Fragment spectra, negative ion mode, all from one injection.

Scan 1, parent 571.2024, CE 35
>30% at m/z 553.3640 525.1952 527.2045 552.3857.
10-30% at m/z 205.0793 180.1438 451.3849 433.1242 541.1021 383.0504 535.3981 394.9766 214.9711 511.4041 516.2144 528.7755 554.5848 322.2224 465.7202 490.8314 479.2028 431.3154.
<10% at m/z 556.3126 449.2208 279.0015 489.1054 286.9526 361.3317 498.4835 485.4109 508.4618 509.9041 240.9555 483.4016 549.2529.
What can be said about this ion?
Ion formula probably C26H35O14-. Much of the strong signal is not assigned to this ion. Retention 3585 s.

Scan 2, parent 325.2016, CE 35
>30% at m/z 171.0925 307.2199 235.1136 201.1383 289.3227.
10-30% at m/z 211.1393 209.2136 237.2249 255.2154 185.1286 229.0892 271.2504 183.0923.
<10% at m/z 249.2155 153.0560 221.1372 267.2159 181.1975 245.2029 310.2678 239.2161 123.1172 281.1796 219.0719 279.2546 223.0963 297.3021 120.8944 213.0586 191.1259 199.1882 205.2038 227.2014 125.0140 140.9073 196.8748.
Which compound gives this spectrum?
No confident match or formula. Retention 3591 s.

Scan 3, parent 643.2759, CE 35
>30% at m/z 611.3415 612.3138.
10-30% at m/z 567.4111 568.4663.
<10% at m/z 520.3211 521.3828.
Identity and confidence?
Ion formula probably C34H43O12-. This scan alone may not settle the call. Much of the strong signal is not assigned to this ion. Retention 3603 s.

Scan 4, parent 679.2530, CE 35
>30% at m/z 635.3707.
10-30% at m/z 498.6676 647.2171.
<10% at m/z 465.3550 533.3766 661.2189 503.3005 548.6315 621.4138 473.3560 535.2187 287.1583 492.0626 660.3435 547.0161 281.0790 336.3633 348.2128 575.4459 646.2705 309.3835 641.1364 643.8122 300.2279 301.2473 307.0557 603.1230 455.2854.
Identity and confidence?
Ion formula probably C34H44ClO12-. This ion alone may not settle the call. Much of the strong signal is not assigned to this ion. Retention 3606 s.

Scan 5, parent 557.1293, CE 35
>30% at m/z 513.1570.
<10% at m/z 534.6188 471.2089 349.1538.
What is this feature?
Ion formula probably C27H25O13-. This scan alone may not settle the call. Much of the strong signal is not assigned to this ion. Retention 3652 s.

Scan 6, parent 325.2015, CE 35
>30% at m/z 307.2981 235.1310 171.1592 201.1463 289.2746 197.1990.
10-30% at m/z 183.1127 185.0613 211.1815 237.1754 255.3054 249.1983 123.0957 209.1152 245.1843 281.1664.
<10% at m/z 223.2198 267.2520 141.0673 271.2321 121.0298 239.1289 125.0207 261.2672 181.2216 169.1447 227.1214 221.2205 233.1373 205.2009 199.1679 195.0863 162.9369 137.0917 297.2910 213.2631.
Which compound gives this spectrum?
Ion formula probably C18H29O5-. Much of the strong signal is not assigned to this ion. Retention 3666 s.

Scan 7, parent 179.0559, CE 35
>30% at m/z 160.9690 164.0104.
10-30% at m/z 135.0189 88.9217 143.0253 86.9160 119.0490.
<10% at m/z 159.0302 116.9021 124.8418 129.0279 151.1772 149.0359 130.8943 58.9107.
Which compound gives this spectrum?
Ion formula probably C6H11O6-. Much of the strong signal is not assigned to this ion. Retention 3671 s.

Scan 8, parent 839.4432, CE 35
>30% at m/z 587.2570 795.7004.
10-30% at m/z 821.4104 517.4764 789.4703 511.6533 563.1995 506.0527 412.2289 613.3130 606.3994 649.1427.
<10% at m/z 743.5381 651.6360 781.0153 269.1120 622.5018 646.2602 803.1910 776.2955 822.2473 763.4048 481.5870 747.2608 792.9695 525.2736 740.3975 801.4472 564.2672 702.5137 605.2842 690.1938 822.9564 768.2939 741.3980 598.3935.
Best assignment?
Ion formula probably C43H67O16-. This scan alone may not settle the call. Retention 3681 s.

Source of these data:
Listed for the study as a whole: Petroselinum crispum, blank sample
MS platform: LTQ-FT (Thermo Fisher Scientific)
This injection: cultivar: Paramount; treatment: cultivation shelf grown; organism: Petroselinum crispum; tissue: shoot
Title: LC-MS analysis of parsley
Repository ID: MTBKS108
